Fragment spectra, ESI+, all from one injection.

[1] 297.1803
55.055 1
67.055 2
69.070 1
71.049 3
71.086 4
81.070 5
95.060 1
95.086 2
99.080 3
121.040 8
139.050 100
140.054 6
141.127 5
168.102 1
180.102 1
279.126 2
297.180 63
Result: Ion formula probably C15H25N2O4+. This spectrum alone may not be enough to confirm it. Elutes at 2.4 min.
Peaks:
- m/z 297.180 precursor
- m/z 141.127 C9H17O+ loss of C6H8N2O3
- m/z 139.050 C6H7N2O2+ loss of C9H18O2
- m/z 121.040 C6H5N2O+ loss of C9H20O3
- m/z 81.070 C6H9+

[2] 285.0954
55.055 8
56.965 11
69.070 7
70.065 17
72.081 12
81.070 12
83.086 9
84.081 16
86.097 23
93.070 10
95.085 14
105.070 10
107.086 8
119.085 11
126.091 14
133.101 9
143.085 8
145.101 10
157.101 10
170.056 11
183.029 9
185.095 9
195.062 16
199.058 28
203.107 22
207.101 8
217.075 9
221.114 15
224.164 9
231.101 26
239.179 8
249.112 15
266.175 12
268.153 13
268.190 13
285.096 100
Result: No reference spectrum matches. No formula scored well. Low-mass fragments fit 157.101 C12H13+, 145.101 C11H13+, 143.085 C11H11+, 133.101 C10H13+, 119.085 C9H11+, 107.086 C8H11+, 105.070 C8H9+, 95.085 C7H11+, 93.070 C7H9+, 84.081 C5H10N+, 83.086 C6H11+, 81.070 C6H9+, 72.081 C4H10N+, 70.065 C4H8N+, 69.070 C5H9+, 55.055 C4H7+. Commonly read as 84.081 (lysine or pipecolate immonium), 70.065 (proline immonium), though other structures fit. Elutes at 2.4 min.

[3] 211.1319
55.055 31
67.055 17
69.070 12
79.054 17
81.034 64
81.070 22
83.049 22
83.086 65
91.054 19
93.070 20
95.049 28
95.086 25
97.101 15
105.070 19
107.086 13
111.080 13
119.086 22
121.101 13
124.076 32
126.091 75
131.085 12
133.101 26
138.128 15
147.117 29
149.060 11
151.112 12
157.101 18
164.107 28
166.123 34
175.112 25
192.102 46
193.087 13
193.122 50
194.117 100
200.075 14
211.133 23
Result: C12H19O3+; most likely C12H18O3 as [M+H]+. No structure assigned. Elutes at 2.4 min.
Possible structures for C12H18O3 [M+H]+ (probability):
- 2-furan-octanoic acid, O=C(O)CCCCCCCc1ccco1, p=0.47
- other, p=0.53
Peaks:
- m/z 211.133 precursor
- m/z 193.122 C12H17O2+ loss of H2O
- m/z 175.112 C12H15O+ loss of 2 H2O
- m/z 157.101 C12H13+ loss of 3 H2O
- m/z 151.112 C10H15O+ loss of C2H4O2
- m/z 149.060 C9H9O2+ loss of C3H10O
- m/z 147.117 C11H15+ loss of CH2O2 + H2O
- m/z 133.101 C10H13+ loss of C2H6O3
- m/z 131.085 C10H11+ loss of C2H8O3
- m/z 119.086 C9H11+ loss of C3H8O3
- m/z 111.080 C7H11O+ loss of C5H8O2
- m/z 107.086 C8H11+ loss of C4H8O3
- m/z 105.070 C8H9+ loss of C4H10O3
- m/z 97.101 C7H13+ loss of C5H6O3
- m/z 95.086 C7H11+ loss of C5H8O3
- m/z 95.049 C6H7O+ loss of C6H12O2
- m/z 93.070 C7H9+ loss of C5H10O3
- m/z 91.054 C7H7+ loss of C5H12O3
- m/z 83.086 C6H11+ loss of C6H8O3
- m/z 83.049 C5H7O+ loss of C7H12O2
- m/z 81.070 C6H9+ loss of C6H10O3
- m/z 81.034 C5H5O+ loss of C7H14O2
- m/z 79.054 C6H7+ loss of C6H12O3
- m/z 69.070 C5H9+ loss of C7H10O3
- m/z 67.055 C5H7+ loss of C7H12O3
- m/z 55.055 C4H7+ loss of C8H12O3

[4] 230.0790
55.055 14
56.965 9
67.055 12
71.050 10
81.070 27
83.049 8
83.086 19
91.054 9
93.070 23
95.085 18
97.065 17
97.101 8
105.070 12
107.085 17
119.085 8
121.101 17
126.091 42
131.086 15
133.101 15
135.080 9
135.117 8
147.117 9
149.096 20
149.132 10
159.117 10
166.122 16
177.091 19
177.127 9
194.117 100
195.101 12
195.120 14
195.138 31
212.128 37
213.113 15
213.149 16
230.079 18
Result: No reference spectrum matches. No formula scored well. Low-mass fragments fit 133.101 C10H13+, 131.086 C10H11+, 119.085 C9H11+, 107.085 C8H11+, 105.070 C8H9+, 95.085 C7H11+, 93.070 C7H9+, 91.054 C7H7+, 83.086 C6H11+, 81.070 C6H9+, 71.050 C4H7O+, 67.055 C5H7+, 55.055 C4H7+. Elutes at 2.4 min.

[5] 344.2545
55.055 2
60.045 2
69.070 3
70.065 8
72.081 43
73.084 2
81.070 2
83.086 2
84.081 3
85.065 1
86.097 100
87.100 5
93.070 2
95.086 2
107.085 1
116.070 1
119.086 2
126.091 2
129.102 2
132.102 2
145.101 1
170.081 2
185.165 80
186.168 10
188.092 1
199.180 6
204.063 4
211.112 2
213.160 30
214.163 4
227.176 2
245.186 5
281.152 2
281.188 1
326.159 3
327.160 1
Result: [M+H]+ of C17H33N3O4; a weak lead is Val-Leu-Ile, CCC(C)C(NC(=O)C(CC(C)C)NC(=O)C(N)C(C)C)C(=O)O or something close to it. Class: Polypeptides. Elutes at 2.4 min.
Possible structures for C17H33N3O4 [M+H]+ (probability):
- Val-Ile-Ile, CCC(C)C(NC(=O)C(NC(=O)C(N)C(C)C)C(C)CC)C(=O)O, p=0.06
- Val-Ile-Leu, CCC(C)C(NC(=O)C(N)C(C)C)C(=O)NC(CC(C)C)C(=O)O, p=0.04
- Val-Leu-Ile, CCC(C)C(NC(=O)C(CC(C)C)NC(=O)C(N)C(C)C)C(=O)O, p=0.03
- other, p=0.87
Peaks:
- m/z 245.186 C12H25N2O3+ loss of C5H9NO
- m/z 213.160 C11H21N2O2+ loss of C6H13NO2
- m/z 199.180 C11H23N2O+ loss of C6H11NO3
- m/z 185.165 C10H21N2O+ loss of C7H13NO3
- m/z 86.097 C5H12N+
- m/z 72.081 C4H10N+
- m/z 70.065 C4H8N+

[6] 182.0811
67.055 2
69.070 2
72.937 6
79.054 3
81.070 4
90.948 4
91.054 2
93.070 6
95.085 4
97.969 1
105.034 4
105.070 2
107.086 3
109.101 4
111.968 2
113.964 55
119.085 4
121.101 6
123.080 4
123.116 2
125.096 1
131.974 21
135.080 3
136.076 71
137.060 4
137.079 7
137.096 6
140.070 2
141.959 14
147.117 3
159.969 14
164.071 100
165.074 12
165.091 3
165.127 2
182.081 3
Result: C9H12NO3+; most likely C9H11NO3 as [M+H]+. No structure assigned. Elutes at 2.4 min.
Peaks:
- m/z 182.081 precursor
- m/z 164.071 C9H10NO2+ loss of H2O
- m/z 136.076 C8H10NO+ loss of CH2O2
- m/z 93.070 C7H9+ loss of C2H3NO3

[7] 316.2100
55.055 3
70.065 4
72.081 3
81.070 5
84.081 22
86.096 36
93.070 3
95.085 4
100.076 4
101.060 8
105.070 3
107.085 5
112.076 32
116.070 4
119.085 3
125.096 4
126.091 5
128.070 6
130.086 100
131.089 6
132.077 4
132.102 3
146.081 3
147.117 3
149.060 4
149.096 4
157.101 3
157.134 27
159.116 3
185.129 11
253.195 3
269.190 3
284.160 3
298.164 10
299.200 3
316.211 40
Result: Ion formula probably C16H30NO5+. This spectrum alone may not be enough to confirm it. Elutes at 2.4 min.
Possible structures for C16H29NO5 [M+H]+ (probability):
- COC(=O)CCC(=O)OCCN1C(C)(C)CC(O)CC1(C)C, p=0.27
- C=C(CC(=O)OC)OOCCN1C(C)(C)CC(O)CC1(C)C, p=0.03
- other, p=0.70
Peaks:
- m/z 316.211 precursor
- m/z 130.086 C6H12NO2+ loss of C10H18O3
- m/z 128.070 C6H10NO2+ loss of C10H20O3
- m/z 126.091 C7H12NO+ loss of C9H18O4
- m/z 116.070 C5H10NO2+
- m/z 112.076 C6H10NO+
- m/z 107.085 C8H11+
- m/z 101.060 C5H9O2+
- m/z 86.096 C5H12N+
- m/z 84.081 C5H10N+
- m/z 81.070 C6H9+

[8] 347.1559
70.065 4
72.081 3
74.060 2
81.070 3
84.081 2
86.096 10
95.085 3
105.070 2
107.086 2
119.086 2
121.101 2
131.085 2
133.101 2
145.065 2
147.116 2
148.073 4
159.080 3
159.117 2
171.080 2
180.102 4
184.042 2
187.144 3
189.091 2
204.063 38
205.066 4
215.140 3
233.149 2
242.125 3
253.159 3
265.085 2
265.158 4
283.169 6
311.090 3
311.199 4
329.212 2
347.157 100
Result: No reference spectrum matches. No formula scored well. Low-mass fragments fit 133.101 C10H13+, 131.085 C10H11+, 119.086 C9H11+, 107.086 C8H11+, 105.070 C8H9+, 95.085 C7H11+, 86.096 C5H12N+, 84.081 C5H10N+, 81.070 C6H9+, 72.081 C4H10N+, 70.065 C4H8N+. Commonly read as 86.096 (leucine or isoleucine immonium), though other structures fit. Elutes at 2.4 min.

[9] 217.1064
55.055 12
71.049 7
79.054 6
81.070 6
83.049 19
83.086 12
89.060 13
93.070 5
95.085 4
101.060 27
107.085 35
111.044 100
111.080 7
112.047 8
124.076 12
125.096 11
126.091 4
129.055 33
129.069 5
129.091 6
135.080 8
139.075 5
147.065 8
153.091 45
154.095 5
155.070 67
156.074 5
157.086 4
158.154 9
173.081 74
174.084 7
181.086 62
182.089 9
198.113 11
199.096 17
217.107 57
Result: C10H17O5+; most likely C10H16O5 as [M+H]+. No structure assigned. Elutes at 2.4 min.
Peaks:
- m/z 217.107 precursor
- m/z 199.096 C10H15O4+ loss of H2O
- m/z 181.086 C10H13O3+ loss of 2 H2O
- m/z 173.081 C8H13O4+ loss of C2H4O
- m/z 157.086 C8H13O3+ loss of C2H4O2
- m/z 155.070 C8H11O3+ loss of C2H6O2
- m/z 153.091 C9H13O2+ loss of CH2O2 + H2O
- m/z 147.065 C6H11O4+ loss of C4H6O
- m/z 139.075 C8H11O2+ loss of C2H6O3
- m/z 135.080 C9H11O+ loss of CH6O4
- m/z 129.091 C7H13O2+ loss of C3H4O3
- m/z 129.055 C6H9O3+ loss of C4H8O2
- m/z 125.096 C8H13O+ loss of C2H4O4
- m/z 111.080 C7H11O+ loss of C3H6O4
- m/z 111.044 C6H7O2+ loss of C4H10O3
- m/z 107.085 C8H11+ loss of C2H6O5
- m/z 101.060 C5H9O2+ loss of C5H8O3
- m/z 95.085 C7H11+ loss of C3H6O5
- m/z 93.070 C7H9+ loss of C3H8O5
- m/z 89.060 C4H9O2+ loss of C6H8O3
- m/z 83.086 C6H11+ loss of C4H6O5
- m/z 83.049 C5H7O+ loss of C5H10O4
- m/z 81.070 C6H9+ loss of C4H8O5
- m/z 79.054 C6H7+ loss of C4H10O5
- m/z 71.049 C4H7O+ loss of C6H10O4
- m/z 55.055 C4H7+ loss of C6H10O5

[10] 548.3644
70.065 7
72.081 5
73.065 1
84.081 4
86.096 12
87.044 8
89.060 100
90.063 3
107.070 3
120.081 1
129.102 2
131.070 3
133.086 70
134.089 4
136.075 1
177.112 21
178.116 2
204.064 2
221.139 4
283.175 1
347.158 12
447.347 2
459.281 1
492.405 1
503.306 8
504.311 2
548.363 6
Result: Ion formula probably C24H54NO12+. Elutes at 2.4 min.
Peaks:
- m/z 548.363 precursor
- m/z 503.306 C22H47O12+ loss of C2H7N
- m/z 221.139 C10H21O5+
- m/z 177.112 C8H17O4+
- m/z 133.086 C6H13O3+
- m/z 89.060 C4H9O2+
- m/z 87.044 C4H7O2+
- m/z 86.096 C5H12N+
- m/z 72.081 C4H10N+
- m/z 70.065 C4H8N+

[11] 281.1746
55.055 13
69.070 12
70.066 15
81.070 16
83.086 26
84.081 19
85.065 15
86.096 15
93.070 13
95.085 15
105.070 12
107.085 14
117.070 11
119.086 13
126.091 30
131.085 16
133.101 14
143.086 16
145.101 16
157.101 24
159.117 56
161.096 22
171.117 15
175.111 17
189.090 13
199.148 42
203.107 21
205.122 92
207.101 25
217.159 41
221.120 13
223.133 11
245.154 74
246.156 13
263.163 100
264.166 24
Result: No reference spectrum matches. No formula scored well. Mass differences fit H2O to 263.163, 2 H2O to 245.154, CH2O2 + H2O to 217.159. Low-mass fragments fit 159.117 C12H15+, 145.101 C11H13+, 133.101 C10H13+, 131.085 C10H11+, 119.086 C9H11+, 117.070 C9H9+, 107.085 C8H11+, 105.070 C8H9+, 95.085 C7H11+, 93.070 C7H9+, 86.096 C5H12N+, 84.081 C5H10N+, 83.086 C6H11+, 81.070 C6H9+, 70.066 C4H8N+, 69.070 C5H9+, 55.055 C4H7+. Commonly read as 84.081 (lysine or pipecolate immonium), though other structures fit. Elutes at 2.4 min.

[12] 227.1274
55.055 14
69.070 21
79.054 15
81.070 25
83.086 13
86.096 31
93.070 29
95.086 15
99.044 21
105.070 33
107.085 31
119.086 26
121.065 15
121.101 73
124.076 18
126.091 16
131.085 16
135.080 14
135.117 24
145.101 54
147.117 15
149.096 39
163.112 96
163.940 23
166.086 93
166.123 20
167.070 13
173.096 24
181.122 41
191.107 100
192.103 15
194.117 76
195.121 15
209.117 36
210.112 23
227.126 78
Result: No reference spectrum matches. No formula scored well. Mass differences fit H2O to 209.117, 2 H2O to 191.107, CH2O2 to 181.122, CH2O2 + H2O to 163.112. Low-mass fragments fit 147.117 C11H15+, 135.117 C10H15+, 119.086 C9H11+, 107.085 C8H11+, 105.070 C8H9+, 95.086 C7H11+, 93.070 C7H9+, 86.096 C5H12N+, 83.086 C6H11+, 81.070 C6H9+, 79.054 C6H7+, 69.070 C5H9+, 55.055 C4H7+. Commonly read as 86.096 (leucine or isoleucine immonium), though other structures fit. Elutes at 2.4 min.

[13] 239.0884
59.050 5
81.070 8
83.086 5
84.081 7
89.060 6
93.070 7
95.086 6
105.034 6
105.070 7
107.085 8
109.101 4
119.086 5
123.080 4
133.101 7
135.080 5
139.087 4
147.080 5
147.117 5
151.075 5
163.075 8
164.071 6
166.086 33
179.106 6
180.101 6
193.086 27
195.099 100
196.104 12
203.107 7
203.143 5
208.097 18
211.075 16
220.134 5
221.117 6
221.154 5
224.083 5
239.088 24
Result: Ion formula probably C10H16NaO5+. A better scan would help confirm this. Elutes at 2.5 min.

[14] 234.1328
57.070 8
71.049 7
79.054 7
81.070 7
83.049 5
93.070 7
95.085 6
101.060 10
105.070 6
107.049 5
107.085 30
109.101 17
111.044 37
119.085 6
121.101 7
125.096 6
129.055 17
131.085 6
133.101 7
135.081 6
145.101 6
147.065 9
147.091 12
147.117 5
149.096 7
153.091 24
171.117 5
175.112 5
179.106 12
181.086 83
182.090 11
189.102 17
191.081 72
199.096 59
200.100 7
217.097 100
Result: C10H20NO5+; most likely C10H16O5 as [M+NH4]+. No structure assigned. A better scan would help confirm this. Elutes at 2.5 min.
Peaks:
- m/z 199.096 C10H15O4+ loss of H2O + NH3
- m/z 181.086 C10H13O3+ loss of 2 H2O + NH3
- m/z 153.091 C9H13O2+ loss of CH7NO3
- m/z 147.065 C6H11O4+ loss of C4H9NO
- m/z 135.081 C9H11O+ loss of CH9NO4
- m/z 129.055 C6H9O3+ loss of C4H11NO2
- m/z 125.096 C8H13O+ loss of C2H7NO4
- m/z 119.085 C9H11+ loss of CH9NO5
- m/z 111.044 C6H7O2+ loss of C4H13NO3
- m/z 109.101 C8H13+ loss of C2H7NO5
- m/z 107.085 C8H11+ loss of C2H9NO5
- m/z 107.049 C7H7O+ loss of C3H13NO4
- m/z 105.070 C8H9+ loss of C2H11NO5
- m/z 101.060 C5H9O2+ loss of C5H11NO3
- m/z 95.085 C7H11+ loss of C3H9NO5
- m/z 93.070 C7H9+ loss of C3H11NO5
- m/z 83.049 C5H7O+ loss of C5H13NO4
- m/z 81.070 C6H9+ loss of C4H11NO5
- m/z 79.054 C6H7+ loss of C4H13NO5
- m/z 71.049 C4H7O+ loss of C6H13NO4
- m/z 57.070 C4H9+ loss of C6H11NO5

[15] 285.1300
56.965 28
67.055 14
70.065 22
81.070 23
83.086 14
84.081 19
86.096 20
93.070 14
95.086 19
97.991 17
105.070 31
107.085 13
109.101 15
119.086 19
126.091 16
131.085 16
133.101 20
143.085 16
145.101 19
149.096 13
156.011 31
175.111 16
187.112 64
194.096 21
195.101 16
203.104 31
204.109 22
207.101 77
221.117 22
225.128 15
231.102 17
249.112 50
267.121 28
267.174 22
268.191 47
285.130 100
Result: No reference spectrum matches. No formula scored well. Low-mass fragments fit 145.101 C11H13+, 143.085 C11H11+, 133.101 C10H13+, 131.085 C10H11+, 119.086 C9H11+, 109.101 C8H13+, 107.085 C8H11+, 105.070 C8H9+, 95.086 C7H11+, 93.070 C7H9+, 84.081 C5H10N+, 83.086 C6H11+, 81.070 C6H9+, 70.065 C4H8N+, 67.055 C5H7+. Commonly read as 84.081 (lysine or pipecolate immonium), 70.065 (proline immonium), though other structures fit. Elutes at 2.5 min.

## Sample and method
Species: Rattus norvegicus
Acquired on: Q Exactive
Preparation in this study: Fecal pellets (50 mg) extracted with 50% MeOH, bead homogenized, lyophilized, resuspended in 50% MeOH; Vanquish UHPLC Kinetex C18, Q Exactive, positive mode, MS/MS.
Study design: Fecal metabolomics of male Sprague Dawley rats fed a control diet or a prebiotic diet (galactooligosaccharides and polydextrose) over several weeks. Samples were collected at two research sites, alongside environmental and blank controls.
Material: feces
Project: ONR RatStudy
